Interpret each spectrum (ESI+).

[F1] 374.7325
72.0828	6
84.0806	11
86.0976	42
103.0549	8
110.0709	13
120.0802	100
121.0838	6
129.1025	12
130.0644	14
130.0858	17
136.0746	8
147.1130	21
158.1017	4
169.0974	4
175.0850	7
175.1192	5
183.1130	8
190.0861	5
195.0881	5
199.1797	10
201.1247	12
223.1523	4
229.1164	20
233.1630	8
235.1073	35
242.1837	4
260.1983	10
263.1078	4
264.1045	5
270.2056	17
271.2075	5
Low-mass fragments fit 130.0644 C9H8N+, 103.0549 C8H7+, 84.0806 C5H10N+. No formula scored well. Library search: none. RT = 3.8 min

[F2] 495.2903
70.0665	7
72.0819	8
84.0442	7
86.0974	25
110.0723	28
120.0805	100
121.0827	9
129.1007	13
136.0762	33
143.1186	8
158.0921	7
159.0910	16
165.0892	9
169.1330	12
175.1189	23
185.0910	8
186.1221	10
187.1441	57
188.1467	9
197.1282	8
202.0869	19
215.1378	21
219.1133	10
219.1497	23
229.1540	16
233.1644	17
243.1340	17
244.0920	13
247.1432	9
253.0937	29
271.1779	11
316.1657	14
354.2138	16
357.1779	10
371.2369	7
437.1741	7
Low-mass fragments fit 159.0910 C10H11N2+, 143.1186 C7H15N2O+, 86.0974 C5H12N+, 84.0442 C4H6NO+. Commonly read as 159.0910 (tryptophan immonium), 86.0974 (leucine or isoleucine immonium), though other structures fit. No formula scored well. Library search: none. RT = 3.7 min

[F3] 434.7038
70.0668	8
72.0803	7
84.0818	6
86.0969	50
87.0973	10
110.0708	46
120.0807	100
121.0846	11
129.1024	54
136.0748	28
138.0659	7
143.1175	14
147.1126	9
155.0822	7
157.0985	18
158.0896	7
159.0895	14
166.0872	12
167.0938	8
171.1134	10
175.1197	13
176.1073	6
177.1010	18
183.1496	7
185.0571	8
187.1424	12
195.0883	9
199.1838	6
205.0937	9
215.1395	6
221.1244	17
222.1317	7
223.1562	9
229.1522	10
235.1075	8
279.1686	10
Low-mass fragments fit 86.0969 C5H12N+, 84.0818 C5H10N+, 72.0803 C4H10N+. Commonly read as 86.0969 (leucine or isoleucine immonium), though other structures fit. No formula scored well. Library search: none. RT = 3.7 min

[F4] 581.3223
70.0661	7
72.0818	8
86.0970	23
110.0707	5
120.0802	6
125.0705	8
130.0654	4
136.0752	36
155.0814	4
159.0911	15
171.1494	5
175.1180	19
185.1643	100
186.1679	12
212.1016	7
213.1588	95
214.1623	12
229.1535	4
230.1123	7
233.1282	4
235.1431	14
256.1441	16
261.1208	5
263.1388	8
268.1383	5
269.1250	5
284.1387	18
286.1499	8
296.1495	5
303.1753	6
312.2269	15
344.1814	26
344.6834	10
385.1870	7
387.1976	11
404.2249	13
Low-mass fragments fit 159.0911 C10H11N2+, 86.0970 C5H12N+, 72.0818 C4H10N+, 70.0661 C4H8N+. Commonly read as 159.0911 (tryptophan immonium), 86.0970 (leucine or isoleucine immonium), though other structures fit. No formula scored well. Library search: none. RT = 3.7 min

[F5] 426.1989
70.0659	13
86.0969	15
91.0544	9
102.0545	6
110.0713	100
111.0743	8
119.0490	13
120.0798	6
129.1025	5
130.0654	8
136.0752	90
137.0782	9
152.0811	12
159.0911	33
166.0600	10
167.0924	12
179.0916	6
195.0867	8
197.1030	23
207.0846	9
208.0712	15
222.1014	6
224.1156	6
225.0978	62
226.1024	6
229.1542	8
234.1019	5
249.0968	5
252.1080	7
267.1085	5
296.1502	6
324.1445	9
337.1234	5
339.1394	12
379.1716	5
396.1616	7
Low-mass fragments fit 159.0911 C10H11N2+, 130.0654 C9H8N+, 102.0545 C4H8NO2+, 91.0544 C7H7+, 86.0969 C5H12N+, 70.0659 C4H8N+. Commonly read as 159.0911 (tryptophan immonium), though other structures fit. No formula scored well. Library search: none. RT = 3.8 min

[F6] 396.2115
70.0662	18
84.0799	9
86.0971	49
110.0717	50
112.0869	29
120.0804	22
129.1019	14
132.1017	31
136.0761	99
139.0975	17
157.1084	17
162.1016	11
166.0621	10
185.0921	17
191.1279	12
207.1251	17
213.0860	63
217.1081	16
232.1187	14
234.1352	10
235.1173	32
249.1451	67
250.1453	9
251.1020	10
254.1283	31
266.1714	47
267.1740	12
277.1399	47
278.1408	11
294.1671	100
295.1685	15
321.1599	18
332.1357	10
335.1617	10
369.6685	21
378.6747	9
Low-mass fragments fit 86.0971 C5H12N+, 84.0799 C5H10N+, 70.0662 C4H8N+. Commonly read as 86.0971 (leucine or isoleucine immonium), 70.0662 (proline immonium), though other structures fit. Candidate ion formulas, none certain: C19H30N3O6+ 0.16. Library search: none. RT = 3.7 min

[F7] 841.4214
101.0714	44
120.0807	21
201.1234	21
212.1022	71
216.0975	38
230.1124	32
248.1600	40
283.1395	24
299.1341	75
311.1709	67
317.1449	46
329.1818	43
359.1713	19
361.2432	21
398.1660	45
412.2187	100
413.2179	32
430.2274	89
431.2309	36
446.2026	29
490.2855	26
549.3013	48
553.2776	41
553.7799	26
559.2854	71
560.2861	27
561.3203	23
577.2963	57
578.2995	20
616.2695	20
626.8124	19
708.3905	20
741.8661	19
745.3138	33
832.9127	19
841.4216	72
Low-mass fragments fit 101.0714 C4H9N2O+. No formula scored well. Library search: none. RT = 3.7 min

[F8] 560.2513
84.0449	6	C4H6NO+
86.0967	11	C5H12N+
101.0723	7
110.0713	22	C5H8N3+
120.0805	100
121.0835	11
129.1014	29
136.0755	28
148.0596	11
159.0910	7	C10H11N2+
166.0601	6	C7H8N3O2+
171.1124	6	C8H15N2O2+
186.0901	5	C12H12NO+
186.1243	12
192.1011	6	C11H14NO2+
207.1173	8
215.1377	7
229.1178	8
229.1520	8	C9H22N2NaO3+
235.1174	14
237.1234	40
238.1223	8
243.1324	5
261.1215	6
265.1170	11
272.1761	6
273.1556	6
277.1186	6
295.1276	7
299.1387	6
300.1505	7
382.1880	5
400.1631	6
425.1851	5
436.2202	6
497.2140	5
Ion C25H39N5NaO6S+, likely [M+Na]+ of C25H39N5O6S; structure open. Another ion of the same compound would help confirm this. Estimated probability 0.75. RT = 3.7 min

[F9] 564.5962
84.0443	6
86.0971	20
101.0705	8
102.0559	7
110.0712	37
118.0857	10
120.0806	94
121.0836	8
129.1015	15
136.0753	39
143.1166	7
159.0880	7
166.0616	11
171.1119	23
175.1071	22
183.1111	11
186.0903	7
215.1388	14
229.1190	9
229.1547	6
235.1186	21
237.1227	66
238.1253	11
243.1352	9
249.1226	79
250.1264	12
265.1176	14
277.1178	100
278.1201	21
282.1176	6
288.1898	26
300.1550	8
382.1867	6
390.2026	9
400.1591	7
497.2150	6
Low-mass fragments fit 118.0857 C5H12NO2+, 102.0559 C4H8NO2+, 101.0705 C4H9N2O+, 86.0971 C5H12N+, 84.0443 C4H6NO+. Commonly read as 86.0971 (leucine or isoleucine immonium), though other structures fit. No formula scored well. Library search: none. RT = 3.7 min

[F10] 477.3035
70.0664	5
84.0809	6	C5H10N+
86.0971	48	C5H12N+
102.0558	5	C4H8NO2+
110.0718	11	C5H8N3+
120.0803	13
127.0863	9	C6H11N2O+
129.1027	17
130.0861	10	C6H12NO2+
136.0754	15
147.1119	21
155.0807	52	C7H11N2O2+
159.0908	11	C10H11N2+
183.1470	5
187.0713	7	C7H11N2O4+
199.1798	94	C11H23N2O+
200.1378	5	C9H18N3O2+
200.1823	12
211.1415	7
215.1380	11	C10H19N2O3+
218.1497	22	C9H20N3O3+
227.1741	44	C12H23N2O2+
228.1759	6
243.1361	6
256.1293	17	C11H18N3O4+
284.1237	100	C12H18N3O5+
285.1252	18
300.1545	16	C13H22N3O5+
307.6789	11
331.2338	12	C15H31N4O4+
355.1579	6
369.2127	18	C17H29N4O5+
397.2072	35
398.2131	10
440.2491	11
468.2426	12
Ion formula probably C25H41N4O5+. This scan alone may not settle the call. Estimated probability 0.73. RT = 3.7 min

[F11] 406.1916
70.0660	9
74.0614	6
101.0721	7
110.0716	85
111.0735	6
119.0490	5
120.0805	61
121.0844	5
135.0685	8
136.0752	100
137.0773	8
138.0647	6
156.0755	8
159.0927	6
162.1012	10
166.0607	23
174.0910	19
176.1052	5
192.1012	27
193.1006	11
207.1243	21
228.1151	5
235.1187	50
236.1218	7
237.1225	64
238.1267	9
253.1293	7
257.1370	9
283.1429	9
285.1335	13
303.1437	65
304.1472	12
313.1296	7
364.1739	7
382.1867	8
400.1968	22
Low-mass fragments fit 70.0660 C4H8N+. No formula scored well. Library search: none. RT = 3.7 min

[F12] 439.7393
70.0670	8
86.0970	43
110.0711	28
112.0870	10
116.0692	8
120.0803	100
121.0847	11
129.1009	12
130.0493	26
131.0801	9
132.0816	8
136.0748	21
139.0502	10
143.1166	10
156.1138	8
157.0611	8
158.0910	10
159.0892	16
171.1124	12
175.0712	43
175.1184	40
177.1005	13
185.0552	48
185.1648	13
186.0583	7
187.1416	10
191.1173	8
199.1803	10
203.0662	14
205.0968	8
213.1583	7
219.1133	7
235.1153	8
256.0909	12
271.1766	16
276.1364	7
Low-mass fragments fit 132.0816 C9H10N+, 131.0801 C5H11N2O2+, 130.0493 C5H8NO3+, 116.0692 C5H10NO2+, 86.0970 C5H12N+. Commonly read as 86.0970 (leucine or isoleucine immonium), though other structures fit. No formula scored well. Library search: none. RT = 3.6 min

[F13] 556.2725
84.0440	12	C4H6NO+
86.0967	42	C5H12N+
102.0552	12	C4H8NO2+
110.0710	21	C5H8N3+
120.0805	72
129.1012	16
132.1022	32	C6H14NO2+
136.0756	100
143.1179	20	C7H15N2O+
171.1129	27	C8H15N2O2+
173.1289	13	C8H17N2O2+
177.1028	15	C10H13N2O+
185.0913	11	C8H13N2O3+
185.1632	12
186.0865	24	C7H12N3O3+
186.1231	14	C8H16N3O2+
187.1070	15	C8H15N2O3+
201.1221	33	C9H17N2O3+
213.0859	24	C9H13N2O4+
215.1385	46	C10H19N2O3+
223.1072	97	C11H15N2O3+
228.1328	23	C10H18N3O3+
229.1198	19	C11H13N6+
229.1546	15	C11H21N2O3+
231.1687	16
235.1169	13
235.1422	17
237.1242	26	C12H17N2O3+
251.1026	42
252.1018	12	C16H14NO2+
270.1087	21
287.1345	24
300.1549	22
380.1447	32	C17H22N3O7+
398.1648	32
407.2263	14
Ion formula probably C23H38N7O9+. The call may need more than this one scan. Estimated probability 0.51. RT = 3.7 min

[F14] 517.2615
70.0660	24	C4H8N+
86.0968	87	C5H12N+
110.0713	49	C5H8N3+
120.0806	100
121.0841	16
126.0213	20
129.1008	28
132.1022	27	C6H14NO2+
136.0750	94
143.0815	19	C6H11N2O2+
147.1129	15
157.1357	20
159.0913	49	C10H11N2+
165.1002	30
175.1177	19	C6H15N4O2+
183.1121	19	C9H15N2O2+
183.1497	19	C10H19N2O+
185.0912	31	C8H13N2O3+
185.1297	19
185.1645	21	C10H21N2O+
186.0892	16
187.1422	17
199.1799	22	C11H23N2O+
200.1380	20	C9H18N3O2+
201.1228	40	C9H17N2O3+
213.0875	45
229.1162	23
231.1684	25
235.1177	30
243.1678	77
244.1664	20
265.1186	40
270.1070	22	C11H16N3O5+
287.1361	39
293.1120	41	C14H17N2O5+
398.1662	19	C16H24N5O7+
Ion formula probably C21H37N6O9+. The call may need more than this one scan. Estimated probability 0.56. RT = 3.8 min

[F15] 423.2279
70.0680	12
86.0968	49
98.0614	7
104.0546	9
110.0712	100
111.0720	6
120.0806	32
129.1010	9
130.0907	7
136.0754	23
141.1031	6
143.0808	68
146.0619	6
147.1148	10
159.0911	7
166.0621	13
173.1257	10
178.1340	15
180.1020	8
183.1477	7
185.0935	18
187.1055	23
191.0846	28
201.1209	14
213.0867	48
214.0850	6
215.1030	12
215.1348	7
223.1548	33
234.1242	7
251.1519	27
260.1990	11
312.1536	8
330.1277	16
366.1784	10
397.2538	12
Low-mass fragments fit 159.0911 C10H11N2+, 143.0808 C6H11N2O2+, 141.1031 C7H13N2O+, 86.0968 C5H12N+. Commonly read as 86.0968 (leucine or isoleucine immonium), though other structures fit. No formula scored well. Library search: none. RT = 3.7 min

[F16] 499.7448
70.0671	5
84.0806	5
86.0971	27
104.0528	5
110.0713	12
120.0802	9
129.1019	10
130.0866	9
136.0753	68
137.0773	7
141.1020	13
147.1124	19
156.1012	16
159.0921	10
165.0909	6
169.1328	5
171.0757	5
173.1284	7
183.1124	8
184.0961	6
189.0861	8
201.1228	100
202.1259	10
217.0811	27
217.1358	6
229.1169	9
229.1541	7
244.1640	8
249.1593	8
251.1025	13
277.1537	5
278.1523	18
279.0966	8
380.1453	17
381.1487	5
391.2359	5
Low-mass fragments fit 171.0757 C7H11N2O3+, 130.0866 C6H12NO2+, 86.0971 C5H12N+, 84.0806 C5H10N+. Commonly read as 86.0971 (leucine or isoleucine immonium), though other structures fit. No formula scored well. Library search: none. RT = 3.7 min

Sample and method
Organism: Mus musculus
Acquired on: impact
Method: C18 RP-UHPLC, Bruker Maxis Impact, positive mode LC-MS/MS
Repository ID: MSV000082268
